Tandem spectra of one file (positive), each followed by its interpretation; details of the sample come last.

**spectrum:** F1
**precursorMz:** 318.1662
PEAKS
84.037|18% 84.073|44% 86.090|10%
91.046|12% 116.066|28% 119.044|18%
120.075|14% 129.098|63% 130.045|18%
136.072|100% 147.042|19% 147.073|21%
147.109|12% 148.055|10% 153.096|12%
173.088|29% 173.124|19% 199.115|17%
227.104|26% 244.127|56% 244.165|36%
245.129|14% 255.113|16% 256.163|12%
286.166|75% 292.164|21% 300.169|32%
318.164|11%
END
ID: Ion formula probably C13H24N3O6+. This scan alone may not settle the call. RT 1.4 min.

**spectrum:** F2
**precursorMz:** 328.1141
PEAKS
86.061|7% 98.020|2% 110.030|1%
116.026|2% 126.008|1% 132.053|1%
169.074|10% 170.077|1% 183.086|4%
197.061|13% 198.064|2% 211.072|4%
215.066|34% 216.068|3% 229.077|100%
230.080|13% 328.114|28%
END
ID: Ion formula probably C16H19NNaO5+. Much of the strong signal is not assigned to this ion. RT 2.2 min.

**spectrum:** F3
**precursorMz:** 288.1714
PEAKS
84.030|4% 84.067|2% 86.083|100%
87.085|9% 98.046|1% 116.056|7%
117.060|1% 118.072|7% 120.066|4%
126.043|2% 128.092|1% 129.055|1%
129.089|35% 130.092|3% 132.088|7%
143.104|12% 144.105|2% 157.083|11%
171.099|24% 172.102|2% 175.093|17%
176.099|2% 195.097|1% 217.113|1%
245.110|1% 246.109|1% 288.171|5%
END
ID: Formula candidates: C16H22N3O2+ (57% of fragment height). RT 1.9 min.

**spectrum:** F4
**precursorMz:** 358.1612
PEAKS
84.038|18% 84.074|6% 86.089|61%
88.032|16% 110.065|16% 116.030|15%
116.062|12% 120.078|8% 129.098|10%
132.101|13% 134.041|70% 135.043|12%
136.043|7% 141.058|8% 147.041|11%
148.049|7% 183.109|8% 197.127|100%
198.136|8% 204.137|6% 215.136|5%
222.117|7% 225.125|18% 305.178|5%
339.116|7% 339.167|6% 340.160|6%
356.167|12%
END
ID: The ion is C15H24N3O7+. This scan alone may not settle the call. RT 1.7 min.

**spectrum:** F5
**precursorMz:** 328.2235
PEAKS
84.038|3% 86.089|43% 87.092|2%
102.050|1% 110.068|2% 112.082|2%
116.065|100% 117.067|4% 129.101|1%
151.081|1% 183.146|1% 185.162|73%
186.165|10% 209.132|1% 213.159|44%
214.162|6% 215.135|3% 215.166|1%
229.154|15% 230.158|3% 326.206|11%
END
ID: The ion is C16H30N3O4+. This scan alone may not settle the call. Much of the strong signal is not assigned to this ion. RT 1.7 min.

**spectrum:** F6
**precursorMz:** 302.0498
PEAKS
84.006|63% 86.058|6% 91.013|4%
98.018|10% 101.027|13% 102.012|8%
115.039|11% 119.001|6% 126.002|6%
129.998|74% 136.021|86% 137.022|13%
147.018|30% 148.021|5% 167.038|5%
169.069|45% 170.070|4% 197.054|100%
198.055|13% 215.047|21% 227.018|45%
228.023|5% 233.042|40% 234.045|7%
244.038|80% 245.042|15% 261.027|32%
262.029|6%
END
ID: Mass differences fit C2H5NO2 to 227.018. Low-mass fragments fit 115.039 C5H7O3+. RT 2.3 min.

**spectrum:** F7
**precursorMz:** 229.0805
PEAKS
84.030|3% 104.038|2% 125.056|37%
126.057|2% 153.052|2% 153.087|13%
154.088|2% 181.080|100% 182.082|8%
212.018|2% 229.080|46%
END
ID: Formula candidates: C9H13N2O5+ (77% of fragment height). RT 1.9 min.

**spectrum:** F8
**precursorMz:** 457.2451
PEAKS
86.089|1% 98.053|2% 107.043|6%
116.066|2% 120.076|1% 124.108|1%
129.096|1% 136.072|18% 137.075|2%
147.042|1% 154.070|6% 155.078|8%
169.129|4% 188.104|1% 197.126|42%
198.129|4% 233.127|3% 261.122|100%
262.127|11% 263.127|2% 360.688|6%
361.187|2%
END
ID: Tentatively Mabetailiamide, CC(C)C1NC(=O)C2CCCN2C(=O)C(Cc2ccc(O)cc2)NC(=O)C2CCCN2C1=O or a related isomer (C24H32N4O5, [M+H]+). Class: Carboxylic acids and derivatives. (p = 0.59). RT 1.5 min.
Chance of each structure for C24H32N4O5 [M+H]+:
Mabetailiamide, CC(C)C1NC(=O)C2CCCN2C(=O)C(Cc2ccc(O)cc2)NC(=O)C2CCCN2C1=O: 59%
none of these: 41%
Peak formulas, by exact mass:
136.072 C3H10N3O3+
154.070 C4H12NO5+
261.122 C14H17N2O3+

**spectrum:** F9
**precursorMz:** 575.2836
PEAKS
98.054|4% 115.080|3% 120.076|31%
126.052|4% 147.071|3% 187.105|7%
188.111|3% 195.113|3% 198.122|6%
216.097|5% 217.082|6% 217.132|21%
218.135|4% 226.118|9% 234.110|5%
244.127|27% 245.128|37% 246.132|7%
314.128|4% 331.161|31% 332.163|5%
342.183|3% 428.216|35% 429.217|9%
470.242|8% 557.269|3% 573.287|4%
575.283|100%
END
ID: Likely NC(=O)CCC(NC(=O)C1CCCN1C(=O)C1CCCN1C(=O)C(N)Cc1ccccc1)C(=O)NC(CO)C(=O)O or a close isomer (C27H38N6O8, [M+H]+). Class: Polypeptides. (p = 0.74). RT 1.6 min.
Chance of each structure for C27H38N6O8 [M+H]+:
NC(=O)CCC(NC(=O)C1CCCN1C(=O)C1CCCN1C(=O)C(N)Cc1ccccc1)C(=O)NC(CO)C(=O)O: 74%
none of these: 26%
Peak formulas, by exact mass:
120.076 C3H10N3O2+
195.113 C10H15N2O2+
198.122 C9H16N3O2+
216.097 C8H14N3O4+
226.118 C10H16N3O3+
244.127 C10H18N3O4+
245.128 C14H17N2O2+
331.161 C13H23N4O6+
428.216 C23H30N3O5+
557.269 C27H37N6O7+
575.283 C27H39N6O8+ precursor

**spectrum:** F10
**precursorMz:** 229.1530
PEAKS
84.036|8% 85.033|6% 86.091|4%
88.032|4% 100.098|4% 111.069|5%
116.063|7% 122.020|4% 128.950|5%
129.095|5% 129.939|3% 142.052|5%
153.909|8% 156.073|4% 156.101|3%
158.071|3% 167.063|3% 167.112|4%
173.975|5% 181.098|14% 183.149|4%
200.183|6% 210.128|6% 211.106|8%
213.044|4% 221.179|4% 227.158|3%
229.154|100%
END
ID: Ion formula probably C11H21N2O3+. This scan alone may not settle the call. RT 1.8 min.

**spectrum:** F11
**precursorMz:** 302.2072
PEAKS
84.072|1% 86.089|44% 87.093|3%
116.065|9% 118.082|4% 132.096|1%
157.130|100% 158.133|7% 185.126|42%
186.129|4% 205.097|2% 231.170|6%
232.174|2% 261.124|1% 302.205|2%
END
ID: Ion C14H28N3O4+, likely [M+H]+ of C14H27N3O4; structure open. Much of the strong signal is not assigned to this ion. RT 1.6 min.

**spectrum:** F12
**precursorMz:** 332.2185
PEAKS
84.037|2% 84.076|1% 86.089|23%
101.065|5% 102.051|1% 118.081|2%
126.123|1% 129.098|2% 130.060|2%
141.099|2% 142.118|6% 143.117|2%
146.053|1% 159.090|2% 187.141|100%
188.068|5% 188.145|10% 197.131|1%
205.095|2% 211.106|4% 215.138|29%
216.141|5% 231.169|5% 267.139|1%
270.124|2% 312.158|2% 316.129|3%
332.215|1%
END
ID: Ion C15H30N3O5+, likely [M+H]+ of C15H29N3O5; structure open. RT 1.5 min.

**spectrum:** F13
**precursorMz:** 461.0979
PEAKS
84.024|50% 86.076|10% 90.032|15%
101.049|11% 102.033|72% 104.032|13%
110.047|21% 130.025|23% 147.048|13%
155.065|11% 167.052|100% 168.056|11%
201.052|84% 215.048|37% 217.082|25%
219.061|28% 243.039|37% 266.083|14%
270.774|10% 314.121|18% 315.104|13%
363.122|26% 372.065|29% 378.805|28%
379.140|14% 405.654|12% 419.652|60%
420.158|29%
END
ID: Mass differences fit H3PO4 to 363.122. Low-mass fragments fit 102.033 C7H4N+. RT 2.0 min.

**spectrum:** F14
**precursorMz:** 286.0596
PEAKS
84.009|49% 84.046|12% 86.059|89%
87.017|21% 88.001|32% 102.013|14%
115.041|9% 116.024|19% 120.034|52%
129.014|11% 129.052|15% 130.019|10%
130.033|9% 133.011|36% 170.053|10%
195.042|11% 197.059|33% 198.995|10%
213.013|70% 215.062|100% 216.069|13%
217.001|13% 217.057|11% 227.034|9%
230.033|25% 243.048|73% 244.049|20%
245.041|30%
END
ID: Low-mass fragments fit 86.059 C4H8NO+, 84.009 C3H2NO2+. RT 2.2 min.

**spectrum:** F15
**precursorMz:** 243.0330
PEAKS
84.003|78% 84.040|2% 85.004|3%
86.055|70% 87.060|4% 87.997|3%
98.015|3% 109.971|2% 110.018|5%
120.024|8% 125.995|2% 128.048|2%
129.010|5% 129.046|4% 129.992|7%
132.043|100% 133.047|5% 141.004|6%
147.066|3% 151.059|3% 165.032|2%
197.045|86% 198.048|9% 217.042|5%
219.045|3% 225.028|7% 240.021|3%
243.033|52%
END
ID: Formula candidates: C11H7N4OS+ (53% of fragment height). RT 2.3 min.

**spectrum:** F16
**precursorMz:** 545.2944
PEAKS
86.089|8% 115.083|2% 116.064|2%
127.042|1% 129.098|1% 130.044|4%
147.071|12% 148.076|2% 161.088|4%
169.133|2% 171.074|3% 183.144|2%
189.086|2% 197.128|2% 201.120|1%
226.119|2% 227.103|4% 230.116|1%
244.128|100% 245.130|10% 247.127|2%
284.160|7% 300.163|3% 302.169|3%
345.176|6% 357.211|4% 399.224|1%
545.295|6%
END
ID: Ion formula probably C23H41N6O9+. This scan alone may not settle the call. (p = 0.56). RT 1.6 min.
Peak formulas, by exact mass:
244.128 C10H18N3O4+
284.160 C13H22N3O4+
345.176 C14H25N4O6+
545.295 C23H41N6O9+ precursor

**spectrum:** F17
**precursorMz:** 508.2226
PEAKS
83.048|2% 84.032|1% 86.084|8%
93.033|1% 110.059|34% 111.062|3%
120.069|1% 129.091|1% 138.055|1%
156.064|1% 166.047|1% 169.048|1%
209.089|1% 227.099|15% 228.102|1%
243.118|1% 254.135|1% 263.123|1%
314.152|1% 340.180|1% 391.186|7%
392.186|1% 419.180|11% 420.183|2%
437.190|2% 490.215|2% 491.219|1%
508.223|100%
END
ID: Formula candidates: C29H29F3N3O2+ (96% of fragment height). RT 1.8 min.

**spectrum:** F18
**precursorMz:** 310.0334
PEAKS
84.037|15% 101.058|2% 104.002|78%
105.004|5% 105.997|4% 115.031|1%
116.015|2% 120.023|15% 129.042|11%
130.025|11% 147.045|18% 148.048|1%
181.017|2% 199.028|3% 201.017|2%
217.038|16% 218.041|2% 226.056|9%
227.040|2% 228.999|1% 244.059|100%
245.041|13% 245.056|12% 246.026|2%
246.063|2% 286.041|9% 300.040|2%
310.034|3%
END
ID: Likely calcium adduct ion: CaC8H13N3O6Na+. (p = 0.53). RT 2.3 min.

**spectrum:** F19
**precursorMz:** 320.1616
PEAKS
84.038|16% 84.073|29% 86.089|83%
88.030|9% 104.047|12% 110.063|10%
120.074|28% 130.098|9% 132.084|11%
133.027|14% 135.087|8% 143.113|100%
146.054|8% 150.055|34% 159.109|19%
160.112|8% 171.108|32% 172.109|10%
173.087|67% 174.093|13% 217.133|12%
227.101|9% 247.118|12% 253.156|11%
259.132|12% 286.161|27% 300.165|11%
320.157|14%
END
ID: Ion formula probably C13H26N3O4S+. This scan alone may not settle the call. Much of the strong signal is not assigned to this ion. RT 1.8 min.

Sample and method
Study organism: Homo sapiens
Acquired on: maXis
Preparation in this study: Culture supernatant cleaned by Oasis HLB SPE (wash 5% methanol, elute 100% methanol); reverse phase C18 LC-MS, positive ESI, maXis Impact HD.
Setting: aerobic
Strain: Rothia aeria F0474
Material: culture supernatant
Medium: tryptic soy broth
Method: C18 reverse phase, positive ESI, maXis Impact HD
Extract: SPE, 100% methanol elution
Data set: HMP cultures full set
Keywords: bacteria, cultures, gut
